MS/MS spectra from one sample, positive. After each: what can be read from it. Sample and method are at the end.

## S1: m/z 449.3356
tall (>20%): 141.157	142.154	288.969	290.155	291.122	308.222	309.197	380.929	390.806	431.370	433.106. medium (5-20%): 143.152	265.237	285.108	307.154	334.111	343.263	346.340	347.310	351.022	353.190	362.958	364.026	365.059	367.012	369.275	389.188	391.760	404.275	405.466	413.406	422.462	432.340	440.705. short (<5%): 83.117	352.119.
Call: Tentative composition C26H45N2O4+. This scan alone may not settle the call. Much of the strong signal is not assigned to this ion. RT 29.3 min.

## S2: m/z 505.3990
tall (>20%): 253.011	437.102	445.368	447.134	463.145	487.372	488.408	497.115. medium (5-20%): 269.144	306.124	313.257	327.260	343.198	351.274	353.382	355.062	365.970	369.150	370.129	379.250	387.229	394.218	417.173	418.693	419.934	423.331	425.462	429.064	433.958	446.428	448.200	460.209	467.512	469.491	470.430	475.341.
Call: Tentative composition C30H53N2O4+. This scan alone may not settle the call. Much of the strong signal is not assigned to this ion. RT 29.4 min.

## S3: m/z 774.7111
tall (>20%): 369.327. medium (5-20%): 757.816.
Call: Tentative composition C53H92NO2+. This scan alone may not settle the call. Much of the strong signal is not assigned to this ion. RT 29.5 min.

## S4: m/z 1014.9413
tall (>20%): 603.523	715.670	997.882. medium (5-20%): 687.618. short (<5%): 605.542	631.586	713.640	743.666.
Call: Tentative composition C65H124NO6+. This scan alone may not settle the call. RT 29.6 min.
Assigned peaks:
m/z 631.586 C38H79O6+
m/z 603.523 C38H69NO4+•

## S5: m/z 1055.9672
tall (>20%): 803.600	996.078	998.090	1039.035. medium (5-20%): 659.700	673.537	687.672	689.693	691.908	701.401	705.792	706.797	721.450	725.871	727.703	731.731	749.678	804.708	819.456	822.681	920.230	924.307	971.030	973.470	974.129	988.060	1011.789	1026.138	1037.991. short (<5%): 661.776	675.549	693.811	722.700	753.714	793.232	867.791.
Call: Tentative composition C67H127N2O6+. This ion alone may not settle the call. RT 29.7 min.

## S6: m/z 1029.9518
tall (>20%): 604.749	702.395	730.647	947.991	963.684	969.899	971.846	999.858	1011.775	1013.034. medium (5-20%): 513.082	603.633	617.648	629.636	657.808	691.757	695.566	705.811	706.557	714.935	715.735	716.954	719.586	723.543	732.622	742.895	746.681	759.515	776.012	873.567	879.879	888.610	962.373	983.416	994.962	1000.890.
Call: Composition C65H125N2O6+; not identified further. This ion alone may not settle the call. RT 29.7 min.

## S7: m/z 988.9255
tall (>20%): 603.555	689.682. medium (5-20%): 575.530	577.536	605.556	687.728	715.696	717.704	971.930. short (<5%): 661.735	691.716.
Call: Tentative composition C63H122NO6+. RT 29.8 min.
Assigned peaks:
m/z 715.696 C48H91O3+
m/z 689.682 C46H89O3+
m/z 603.555 C36H75O6+

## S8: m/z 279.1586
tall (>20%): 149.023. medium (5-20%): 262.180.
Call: Ion C16H23O4+, likely [M+H]+ of C16H22O4; structure open. Likely class: Benzene and substituted derivatives. RT 29.8 min.
Assigned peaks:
m/z 149.023 C8H5O3+
Ranked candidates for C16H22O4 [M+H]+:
0.27 Dibutyl phthalate, CCCCOC(=O)c1ccccc1C(=O)OCCCC
0.08 Diisobutyl phthalate, CC(C)COC(=O)c1ccccc1C(=O)OCC(C)C
0.06 Octyl hydrogen phthalate, CCCCCCCCOC(=O)c1ccccc1C(=O)O
0.59 other

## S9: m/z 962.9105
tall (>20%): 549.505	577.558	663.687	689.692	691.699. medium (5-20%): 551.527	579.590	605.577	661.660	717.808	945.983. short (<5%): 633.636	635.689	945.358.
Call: Composition C61H120NO6+; not identified further. This scan alone may not settle the call. RT 29.8 min.

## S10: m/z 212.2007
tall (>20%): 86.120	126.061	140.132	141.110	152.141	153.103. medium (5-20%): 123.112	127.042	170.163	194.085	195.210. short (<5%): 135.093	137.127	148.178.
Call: Tentative composition C13H26NO+. This scan alone may not settle the call. Much of the strong signal is not assigned to this ion. RT 29.8 min.

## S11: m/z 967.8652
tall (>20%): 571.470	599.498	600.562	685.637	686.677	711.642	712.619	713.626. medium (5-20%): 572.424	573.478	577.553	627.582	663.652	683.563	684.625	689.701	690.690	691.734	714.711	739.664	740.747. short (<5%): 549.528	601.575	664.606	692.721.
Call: Composition C61H116NaO6+; not identified further. This ion alone may not settle the call. RT 29.9 min.

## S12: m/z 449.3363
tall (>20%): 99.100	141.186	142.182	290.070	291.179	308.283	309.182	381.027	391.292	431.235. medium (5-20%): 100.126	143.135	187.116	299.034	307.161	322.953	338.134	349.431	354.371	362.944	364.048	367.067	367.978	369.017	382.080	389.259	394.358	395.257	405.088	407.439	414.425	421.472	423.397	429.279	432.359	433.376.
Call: Tentative composition C26H45N2O4+. This scan alone may not settle the call. Much of the strong signal is not assigned to this ion. RT 29.9 min.

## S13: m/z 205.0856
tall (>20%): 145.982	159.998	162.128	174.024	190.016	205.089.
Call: Tentative composition C12H13O3+. RT 29.9 min.

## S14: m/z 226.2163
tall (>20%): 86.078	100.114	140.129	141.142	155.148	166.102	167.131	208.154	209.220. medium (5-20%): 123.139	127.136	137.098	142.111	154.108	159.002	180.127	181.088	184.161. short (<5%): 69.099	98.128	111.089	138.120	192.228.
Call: Tentative composition C14H28NO+. This scan alone may not settle the call. Much of the strong signal is not assigned to this ion. RT 30.0 min.

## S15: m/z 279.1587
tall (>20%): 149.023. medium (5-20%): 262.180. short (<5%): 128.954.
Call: Ion C16H23O4+, likely [M+H]+ of C16H22O4; structure open. Likely class: Benzene and substituted derivatives. This scan alone may not settle the call. RT 30.2 min.
Assigned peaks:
m/z 149.023 C8H5O3+
Ranked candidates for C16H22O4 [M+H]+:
0.30 Dibutyl phthalate, CCCCOC(=O)c1ccccc1C(=O)OCCCC
0.06 Diisobutyl phthalate, CC(C)COC(=O)c1ccccc1C(=O)OCC(C)C
0.04 MEHP, CCCCC(CC)COC(=O)c1ccccc1C(=O)O
0.60 other

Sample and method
Organism: Homo sapiens
Instrument: LTQ Orbitrap Velos
Run details: strain: Huh7 cell line; method: positive ion mode lipidomics, LC-MS/MS; time: 24 h post infection; material: cultured cells (lipid extract); treatment: mock infection
Dataset: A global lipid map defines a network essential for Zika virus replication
Keywords: lipidomics, Zika virus
